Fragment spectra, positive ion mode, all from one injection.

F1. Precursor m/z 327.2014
{"peaks": {"87.0442": 4,"89.0598": [100, "C4H9O2+"],"133.0860": [57, "C6H13O3+"],"177.1122": [11, "C8H17O4+"],"203.1066": 3,"264.1234": 4,"281.1496": 3,"291.1262": 4,"292.1191": 6,"295.1293": 3,"309.1076": 4,"309.1437": 7,"310.1295": 14,"327.1983": [24, "precursor"]}}
Annotation: [M+H]+ of C14H30O8; a weak lead is heptaethylene glycol, OCCOCCOCCOCCOCCOCCOCCO or something close to it. Confidence 0.69. Eluted at 3.2 min.
Candidates for C14H30O8 [M+H]+, with the chance of each: heptaethylene glycol, OCCOCCOCCOCCOCCOCCOCCO, p=14% | not listed, p=86%

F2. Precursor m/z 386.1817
{"peaks": {"87.0442": [29, "C4H7O2+"],"99.0442": [28, "C5H7O2+"],"101.0598": [30, "C5H9O2+"],"111.0442": [33, "C6H7O2+"],"131.0705": [29, "C6H11O3+"],"139.0391": [33, "C7H7O3+"],"169.0499": [46, "C8H9O4+"],"259.0972": [30, "C15H15O4+"],"287.0918": [31, "C16H15O5+ (C2H13NO3 lost)"],"287.1275": [29, "C17H19O4+ (CH9NO4 lost)"],"305.1026": [62, "C16H17O6+ (C2H11NO2 lost)"],"305.1390": [30, "C17H21O5+ (CH7NO3 lost)"],"323.1137": [48, "C16H19O7+ (C2H9NO lost)"],"333.0975": 55,"333.1343": [52, "C18H21O6+ (2 H2O + NH3 lost)"],"351.1083": 100,"351.1454": 62,"369.1200": 64}}
Annotation: Ion C18H28NO8+, likely [M+NH4]+ of C18H24O8; structure open. Confidence 0.99. Eluted at 3.2 min.

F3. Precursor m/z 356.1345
{"peaks": {"75.0443": [36, "C3H7O2+"],"83.0493": [30, "C5H7O+"],"85.0286": [31, "C4H5O2+"],"87.0442": [55, "C4H7O2+"],"97.0285": [41, "C5H5O2+"],"99.0442": [69, "C5H7O2+"],"101.0598": [71, "C5H9O2+"],"111.0442": [100, "C6H7O2+"],"115.0754": [30, "C6H11O2+"],"127.0391": [23, "C6H7O3+"],"129.0547": [23, "C6H9O3+"],"143.0704": [100, "C7H11O3+"],"303.1233": 26,"321.0985": 47,"321.1349": 47,"338.1246": [34, "C16H20NO7+ (H2O lost)"],"339.1104": 49,"339.1486": 37}}
Annotation: Tentative composition C16H22NO8+. Confidence 0.75. Eluted at 3.2 min.

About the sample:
Source given for the study: environmental samples
Acquired on: Q Exactive
Study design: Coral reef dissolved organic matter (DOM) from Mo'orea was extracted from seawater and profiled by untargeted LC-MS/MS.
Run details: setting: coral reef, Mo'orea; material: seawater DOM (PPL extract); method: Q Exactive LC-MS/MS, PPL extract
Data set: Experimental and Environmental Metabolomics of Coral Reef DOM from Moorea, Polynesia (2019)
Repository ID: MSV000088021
